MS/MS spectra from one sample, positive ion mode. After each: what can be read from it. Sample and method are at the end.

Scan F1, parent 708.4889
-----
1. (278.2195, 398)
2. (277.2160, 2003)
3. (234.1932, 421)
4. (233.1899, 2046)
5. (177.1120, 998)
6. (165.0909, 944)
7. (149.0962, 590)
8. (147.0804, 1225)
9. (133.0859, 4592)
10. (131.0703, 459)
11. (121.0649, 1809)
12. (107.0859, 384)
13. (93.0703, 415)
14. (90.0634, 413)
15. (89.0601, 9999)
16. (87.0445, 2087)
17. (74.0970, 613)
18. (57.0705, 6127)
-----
Fragment formulas: 89.0601 C4H9O2+, 87.0445 C4H7O2+, 57.0705 C4H9+. [M+NH4]+ of C36H66O12, probably Octoxynol-11, CC(C)(C)CC(C)(C)c1ccc(OCCOCCOCCOCCOCCOCCOCCOCCOCCOCCOCCO)cc1. Class: Benzene and substituted derivatives. Retention time: 543 s.
Structure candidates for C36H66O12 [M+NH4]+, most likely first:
Octoxynol-11, CC(C)(C)CC(C)(C)c1ccc(OCCOCCOCCOCCOCCOCCOCCOCCOCCOCCOCCO)cc1, p=75%
CCCCCCCCc1ccc(OCCOCCOCCOCCOCCOCCOCCOCCOCCOCCOCCO)cc1, p=3%
other, p=22%

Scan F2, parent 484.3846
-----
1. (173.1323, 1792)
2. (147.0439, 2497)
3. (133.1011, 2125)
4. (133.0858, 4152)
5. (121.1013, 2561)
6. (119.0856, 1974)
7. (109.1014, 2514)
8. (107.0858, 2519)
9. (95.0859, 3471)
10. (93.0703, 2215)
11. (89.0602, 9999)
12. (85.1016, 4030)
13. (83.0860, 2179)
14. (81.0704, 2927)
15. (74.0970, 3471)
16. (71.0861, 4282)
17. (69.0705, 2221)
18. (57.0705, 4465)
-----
Ion formula probably C24H54NO8+. Retention time: 518 s.

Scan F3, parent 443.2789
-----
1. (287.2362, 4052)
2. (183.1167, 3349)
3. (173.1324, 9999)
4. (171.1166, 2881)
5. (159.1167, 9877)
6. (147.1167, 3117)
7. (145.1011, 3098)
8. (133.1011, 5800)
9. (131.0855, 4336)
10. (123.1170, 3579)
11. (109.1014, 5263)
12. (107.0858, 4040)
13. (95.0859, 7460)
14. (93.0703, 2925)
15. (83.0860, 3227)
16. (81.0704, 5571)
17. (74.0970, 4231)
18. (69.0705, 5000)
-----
Ion formula probably C27H39O5+. Retention time: 527 s.

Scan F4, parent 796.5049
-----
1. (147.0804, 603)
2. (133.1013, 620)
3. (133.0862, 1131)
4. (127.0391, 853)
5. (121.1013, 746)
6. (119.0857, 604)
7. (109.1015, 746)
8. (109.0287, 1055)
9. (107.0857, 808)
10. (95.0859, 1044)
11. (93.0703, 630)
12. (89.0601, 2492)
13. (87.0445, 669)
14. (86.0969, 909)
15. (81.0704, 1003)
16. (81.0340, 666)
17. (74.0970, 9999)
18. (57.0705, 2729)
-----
Small ions: 109.0287 C6H5O2+, 95.0859 C7H11+, 89.0601 C4H9O2+, 81.0704 C6H9+, 74.0970 C4H12N+. No confident formula. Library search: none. Retention time: 541 s.

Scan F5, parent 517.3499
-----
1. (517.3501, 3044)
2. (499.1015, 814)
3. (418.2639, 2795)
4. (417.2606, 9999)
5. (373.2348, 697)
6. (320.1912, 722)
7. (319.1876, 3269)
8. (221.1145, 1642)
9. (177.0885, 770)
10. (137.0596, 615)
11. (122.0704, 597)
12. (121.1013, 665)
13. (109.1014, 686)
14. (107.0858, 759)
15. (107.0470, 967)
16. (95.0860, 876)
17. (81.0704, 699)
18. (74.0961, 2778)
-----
Small ions: 109.1014 C8H13+, 107.0858 C8H11+, 95.0860 C7H11+, 81.0704 C6H9+, 74.0961 C4H12N+. No confident formula. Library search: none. Retention time: 522 s.

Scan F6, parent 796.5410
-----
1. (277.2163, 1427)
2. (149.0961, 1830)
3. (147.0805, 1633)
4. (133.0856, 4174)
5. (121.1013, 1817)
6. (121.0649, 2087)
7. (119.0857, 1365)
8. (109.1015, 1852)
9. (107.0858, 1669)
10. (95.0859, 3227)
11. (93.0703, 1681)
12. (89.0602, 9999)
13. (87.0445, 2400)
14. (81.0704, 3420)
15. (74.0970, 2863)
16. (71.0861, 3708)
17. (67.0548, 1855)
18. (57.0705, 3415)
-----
Ion formula probably C40H78NO14+. A better scan would help confirm this. Retention time: 546 s.

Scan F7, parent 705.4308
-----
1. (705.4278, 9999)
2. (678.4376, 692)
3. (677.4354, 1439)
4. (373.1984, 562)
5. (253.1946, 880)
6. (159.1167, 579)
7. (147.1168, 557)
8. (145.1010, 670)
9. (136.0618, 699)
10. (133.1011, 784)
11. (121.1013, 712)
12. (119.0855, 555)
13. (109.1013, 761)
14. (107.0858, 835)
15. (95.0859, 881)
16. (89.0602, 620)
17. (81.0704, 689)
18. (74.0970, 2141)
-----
Ion C37H58N6NaO6+, likely [M+Na]+ of C37H58N6O6; structure open. This ion alone may not settle the call. Retention time: 526 s.

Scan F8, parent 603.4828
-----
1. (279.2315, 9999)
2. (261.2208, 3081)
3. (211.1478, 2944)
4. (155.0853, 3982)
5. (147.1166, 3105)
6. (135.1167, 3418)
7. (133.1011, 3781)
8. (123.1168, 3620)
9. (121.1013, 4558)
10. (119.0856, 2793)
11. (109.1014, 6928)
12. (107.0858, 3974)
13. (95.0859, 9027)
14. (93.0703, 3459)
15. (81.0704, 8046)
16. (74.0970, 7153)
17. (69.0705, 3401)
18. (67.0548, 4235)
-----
Ion formula probably C34H67O8+. Class: Fatty Acyls. A better scan would help confirm this. Retention time: 540 s.

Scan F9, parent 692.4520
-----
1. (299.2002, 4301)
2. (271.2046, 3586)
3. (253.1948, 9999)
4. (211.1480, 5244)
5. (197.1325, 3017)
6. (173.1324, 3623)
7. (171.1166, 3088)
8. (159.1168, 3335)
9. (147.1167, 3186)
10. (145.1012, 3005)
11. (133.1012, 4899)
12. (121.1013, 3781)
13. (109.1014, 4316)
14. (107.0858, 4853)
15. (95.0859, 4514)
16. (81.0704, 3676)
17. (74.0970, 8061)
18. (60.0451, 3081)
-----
Candidate ion formulas, none certain: C42H62NO7+ (91% of fragment height). Top candidate: [M+H]+ of C42H61NO7. Under C42H62NO7+: fragment formulas: 253.1948 C19H25+, 211.1480 C16H19+, 74.0970 C4H12N+. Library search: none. Retention time: 522 s.

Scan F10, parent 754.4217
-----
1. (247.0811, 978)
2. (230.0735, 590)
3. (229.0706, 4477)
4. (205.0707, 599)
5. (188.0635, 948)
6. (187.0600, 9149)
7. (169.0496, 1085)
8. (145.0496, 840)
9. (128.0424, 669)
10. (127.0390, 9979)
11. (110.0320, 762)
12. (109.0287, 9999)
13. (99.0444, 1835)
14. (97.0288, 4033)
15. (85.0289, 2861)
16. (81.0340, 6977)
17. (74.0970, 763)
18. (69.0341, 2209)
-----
Small ions: 127.0390 C6H7O3+, 109.0287 C6H5O2+, 97.0288 C5H5O2+, 85.0289 C4H5O2+, 81.0340 C5H5O+. No confident formula. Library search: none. Retention time: 534 s.

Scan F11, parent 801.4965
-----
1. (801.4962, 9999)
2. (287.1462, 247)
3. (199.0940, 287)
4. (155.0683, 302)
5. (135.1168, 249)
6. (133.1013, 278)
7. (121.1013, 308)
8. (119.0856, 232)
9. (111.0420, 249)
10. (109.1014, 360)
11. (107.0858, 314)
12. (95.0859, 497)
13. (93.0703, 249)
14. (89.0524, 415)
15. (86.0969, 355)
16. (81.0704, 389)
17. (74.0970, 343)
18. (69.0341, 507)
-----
Small ions: 109.1014 C8H13+, 95.0859 C7H11+, 86.0969 C5H12N+, 81.0704 C6H9+, 74.0970 C4H12N+. No confident formula. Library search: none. Retention time: 540 s.

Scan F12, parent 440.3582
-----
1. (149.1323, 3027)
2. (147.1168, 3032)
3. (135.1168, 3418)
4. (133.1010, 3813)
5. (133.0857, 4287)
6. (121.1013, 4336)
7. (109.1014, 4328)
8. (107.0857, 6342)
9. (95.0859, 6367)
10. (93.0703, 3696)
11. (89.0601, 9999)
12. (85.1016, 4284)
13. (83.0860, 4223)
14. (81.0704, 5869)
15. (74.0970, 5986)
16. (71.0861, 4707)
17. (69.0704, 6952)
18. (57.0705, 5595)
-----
The ion is C22H50NO7+. Class: Organooxygen compounds. A better scan would help confirm this. Retention time: 519 s.

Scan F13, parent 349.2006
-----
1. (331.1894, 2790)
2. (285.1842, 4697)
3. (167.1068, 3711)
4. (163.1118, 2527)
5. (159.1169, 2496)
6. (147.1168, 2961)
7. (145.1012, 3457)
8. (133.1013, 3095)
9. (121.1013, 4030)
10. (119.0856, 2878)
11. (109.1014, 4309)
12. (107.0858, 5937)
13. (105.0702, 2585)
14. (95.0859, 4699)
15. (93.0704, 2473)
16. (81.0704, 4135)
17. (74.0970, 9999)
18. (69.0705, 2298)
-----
Neutral losses: CH2O2 + H2O to 285.1842. Ion C20H29O5+, likely [M+H]+ of C20H28O5; structure open. Retention time: 526 s.

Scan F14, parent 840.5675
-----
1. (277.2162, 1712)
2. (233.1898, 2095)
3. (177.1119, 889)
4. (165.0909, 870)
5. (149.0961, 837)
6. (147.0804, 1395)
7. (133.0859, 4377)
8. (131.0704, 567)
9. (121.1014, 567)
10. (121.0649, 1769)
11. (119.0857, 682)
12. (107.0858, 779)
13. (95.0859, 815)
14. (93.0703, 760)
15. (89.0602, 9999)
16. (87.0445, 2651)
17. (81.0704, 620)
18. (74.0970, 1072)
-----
[M+NH4]+ of C42H78O15, probably Triton X-100.14, CC(C)(C)CC(C)(C)c1ccc(OCCOCCOCCOCCOCCOCCOCCOCCOCCOCCOCCOCCOCCOCCO)cc1. Retention time: 539 s.
Structure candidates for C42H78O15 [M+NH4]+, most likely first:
Triton X-100.14, CC(C)(C)CC(C)(C)c1ccc(OCCOCCOCCOCCOCCOCCOCCOCCOCCOCCOCCOCCOCCOCCO)cc1, p=71%
CCCCCCCCc1ccc(OCCOCCOCCOCCOCCOCCOCCOCCOCCOCCOCCOCCOCCOCCO)cc1, p=3%
other, p=26%

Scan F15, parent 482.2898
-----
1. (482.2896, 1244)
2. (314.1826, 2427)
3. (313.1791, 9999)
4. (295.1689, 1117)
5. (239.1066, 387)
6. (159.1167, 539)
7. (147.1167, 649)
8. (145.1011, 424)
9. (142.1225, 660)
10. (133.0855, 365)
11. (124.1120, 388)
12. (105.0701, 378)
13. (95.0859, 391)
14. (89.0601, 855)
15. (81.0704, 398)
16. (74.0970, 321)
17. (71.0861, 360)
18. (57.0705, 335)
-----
Ion formula probably C29H40NO5+. This ion alone may not settle the call. Retention time: 525 s.

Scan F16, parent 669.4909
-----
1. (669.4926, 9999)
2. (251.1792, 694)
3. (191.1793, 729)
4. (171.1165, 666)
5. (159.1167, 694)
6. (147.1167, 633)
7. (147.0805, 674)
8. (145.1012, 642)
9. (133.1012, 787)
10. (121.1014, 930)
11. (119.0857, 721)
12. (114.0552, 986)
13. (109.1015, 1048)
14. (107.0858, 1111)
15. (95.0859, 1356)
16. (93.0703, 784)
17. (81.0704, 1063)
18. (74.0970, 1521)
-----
Small ions: 109.1015 C8H13+, 107.0858 C8H11+, 95.0859 C7H11+, 81.0704 C6H9+, 74.0970 C4H12N+. No confident formula. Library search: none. Retention time: 526 s.

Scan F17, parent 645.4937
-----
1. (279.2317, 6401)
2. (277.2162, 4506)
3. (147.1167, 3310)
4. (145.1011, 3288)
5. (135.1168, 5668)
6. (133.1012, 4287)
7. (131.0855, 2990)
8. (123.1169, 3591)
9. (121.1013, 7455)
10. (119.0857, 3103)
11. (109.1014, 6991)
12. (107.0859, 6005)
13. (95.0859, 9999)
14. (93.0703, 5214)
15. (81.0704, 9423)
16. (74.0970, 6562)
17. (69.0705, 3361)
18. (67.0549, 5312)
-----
Small ions: 109.1014 C8H13+, 107.0859 C8H11+, 95.0859 C7H11+, 81.0704 C6H9+, 74.0970 C4H12N+. No confident formula. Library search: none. Retention time: 523 s.

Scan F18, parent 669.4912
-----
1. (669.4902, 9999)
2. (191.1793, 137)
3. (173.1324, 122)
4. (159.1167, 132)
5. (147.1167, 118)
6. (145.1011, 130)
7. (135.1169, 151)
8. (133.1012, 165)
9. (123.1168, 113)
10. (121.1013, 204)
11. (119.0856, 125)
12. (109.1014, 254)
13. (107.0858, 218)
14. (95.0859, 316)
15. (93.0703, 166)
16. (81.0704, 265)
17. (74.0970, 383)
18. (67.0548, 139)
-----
Small ions: 109.1014 C8H13+, 107.0858 C8H11+, 95.0859 C7H11+, 81.0704 C6H9+, 74.0970 C4H12N+. No confident formula. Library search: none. Retention time: 532 s.

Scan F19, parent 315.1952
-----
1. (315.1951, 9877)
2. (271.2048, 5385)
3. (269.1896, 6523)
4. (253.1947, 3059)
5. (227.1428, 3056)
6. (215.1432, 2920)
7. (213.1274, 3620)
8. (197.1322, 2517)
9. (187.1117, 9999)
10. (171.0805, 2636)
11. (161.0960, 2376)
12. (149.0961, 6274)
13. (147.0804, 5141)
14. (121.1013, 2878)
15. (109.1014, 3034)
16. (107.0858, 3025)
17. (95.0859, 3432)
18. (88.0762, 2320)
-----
Neutral losses: CH2O2 to 269.1896. Tentatively CC(C)c1ccc2c(c1)C(=O)CC1C(C)(C(=O)O)CCCC21C or a related isomer (C20H26O3, [M+H]+). Retention time: 519 s.
Structure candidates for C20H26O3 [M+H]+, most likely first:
CC(C)c1ccc2c(c1)C(=O)CC1C(C)(C(=O)O)CCCC21C, p=7%
CC(C)c1ccc2c(c1)C(=O)CC1C(C)(OC=O)CCCC21C, p=5%
C=C(CO)c1ccc2c(c1)CCC1C(C)(C(=O)O)CCCC21C, p=5%
other, p=83%

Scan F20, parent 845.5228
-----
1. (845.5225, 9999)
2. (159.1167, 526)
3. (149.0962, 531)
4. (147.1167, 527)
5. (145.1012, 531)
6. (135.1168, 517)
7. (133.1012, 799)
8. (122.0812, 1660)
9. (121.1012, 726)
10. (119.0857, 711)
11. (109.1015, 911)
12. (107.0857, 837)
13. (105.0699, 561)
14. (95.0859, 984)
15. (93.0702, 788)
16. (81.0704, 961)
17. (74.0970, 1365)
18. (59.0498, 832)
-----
Ion formula probably C42H78NaO15+. This ion alone may not settle the call. Retention time: 540 s.

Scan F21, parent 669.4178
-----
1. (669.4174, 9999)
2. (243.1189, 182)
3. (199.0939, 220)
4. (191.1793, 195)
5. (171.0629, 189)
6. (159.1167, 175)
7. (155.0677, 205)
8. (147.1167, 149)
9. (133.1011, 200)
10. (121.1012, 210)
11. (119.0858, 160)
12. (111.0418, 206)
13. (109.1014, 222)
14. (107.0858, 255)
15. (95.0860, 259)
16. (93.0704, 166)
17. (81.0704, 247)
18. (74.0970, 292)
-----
Ion C34H62NaO11+, likely [M+Na]+ of C34H62O11; structure open. This ion alone may not settle the call. Retention time: 544 s.

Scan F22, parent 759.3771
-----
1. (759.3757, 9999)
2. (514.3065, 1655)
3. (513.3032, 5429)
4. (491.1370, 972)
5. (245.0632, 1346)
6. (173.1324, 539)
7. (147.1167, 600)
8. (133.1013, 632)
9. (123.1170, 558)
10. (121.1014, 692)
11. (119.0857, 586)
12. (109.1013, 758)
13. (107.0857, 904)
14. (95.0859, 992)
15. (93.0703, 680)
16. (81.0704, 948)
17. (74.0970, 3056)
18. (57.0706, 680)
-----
Small ions: 109.1013 C8H13+, 107.0857 C8H11+, 95.0859 C7H11+, 81.0704 C6H9+, 74.0970 C4H12N+. No confident formula. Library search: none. Retention time: 535 s.

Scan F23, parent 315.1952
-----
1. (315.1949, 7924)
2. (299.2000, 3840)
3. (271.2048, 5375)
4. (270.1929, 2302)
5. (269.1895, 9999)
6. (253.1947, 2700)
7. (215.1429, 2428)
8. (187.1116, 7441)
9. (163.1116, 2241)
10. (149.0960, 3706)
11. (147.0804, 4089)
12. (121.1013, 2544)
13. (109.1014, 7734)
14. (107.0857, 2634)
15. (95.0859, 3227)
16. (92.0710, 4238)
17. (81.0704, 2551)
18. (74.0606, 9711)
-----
Neutral losses: CO2 to 271.2048, CH2O2 to 269.1895. Fragment formulas: 269.1895 C19H25O+, 187.1116 C13H15O+, 109.1014 C8H13+. Ion C20H27O3+, likely [M+H]+ of C20H26O3; structure open. Retention time: 525 s.
Structure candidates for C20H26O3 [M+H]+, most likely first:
CC(C)c1ccc2c(c1)C(=O)CC1C(C)(C(=O)O)CCCC21C, p=13%
12-Oxograndiflorenic acid, C=C1CC23CCC4C(C)(C(=O)O)CCCC4(C)C2=CC(=O)C1C3, p=13%
CCc1c(C)ccc2c1C(=O)CC1C(C)(C(=O)O)CCCC21C, p=4%
other, p=70%

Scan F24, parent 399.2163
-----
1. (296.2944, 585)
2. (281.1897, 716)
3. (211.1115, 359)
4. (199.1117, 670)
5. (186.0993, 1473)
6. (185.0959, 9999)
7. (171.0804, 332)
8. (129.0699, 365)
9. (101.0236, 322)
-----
Ion C24H31O5+, likely [M+H]+ of C24H30O5; structure open. Retention time: 534 s.
Structure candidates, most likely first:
C=C(C)c1ccc2c(c1)C(=O)CC1C(C)(COC(=O)CCC(=O)O)CCCC21C as [M+H]+ (in silico), p=11%
Abiesadine r, CC(C)(O)c1ccc2c(c1)C(=O)CC1C(C)(COC(=O)CCC(=O)O)CCCC21C as [M+H-H2O]+, p=10%
CC(=O)c1ccc2c(c1)C=CC1C(C)(CCOC(=O)CCC(=O)O)CCCC21C as [M+H]+ (in silico), p=3%
other, p=76%

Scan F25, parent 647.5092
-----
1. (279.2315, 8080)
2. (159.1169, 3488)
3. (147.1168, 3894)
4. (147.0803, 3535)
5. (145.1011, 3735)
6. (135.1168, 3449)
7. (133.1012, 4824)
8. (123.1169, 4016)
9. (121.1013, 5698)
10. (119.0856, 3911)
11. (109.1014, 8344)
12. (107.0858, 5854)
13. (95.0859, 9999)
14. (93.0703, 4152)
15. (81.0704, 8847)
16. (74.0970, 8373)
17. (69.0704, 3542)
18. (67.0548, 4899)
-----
Small ions: 109.1014 C8H13+, 107.0858 C8H11+, 95.0859 C7H11+, 81.0704 C6H9+, 74.0970 C4H12N+. No confident formula. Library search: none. Retention time: 519 s.

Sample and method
Source given for the study: environmental samples
Mass spectrometer: Q Exactive HF
Preparation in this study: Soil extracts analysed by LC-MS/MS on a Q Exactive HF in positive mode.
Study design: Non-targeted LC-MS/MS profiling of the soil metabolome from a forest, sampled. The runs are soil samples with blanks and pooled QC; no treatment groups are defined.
Method: positive mode LC-MS/MS, Q Exactive HF
Material: forest soil
Setting: forest
Title: Tuebingen Forest Soil Meta-Metabolome
Accession: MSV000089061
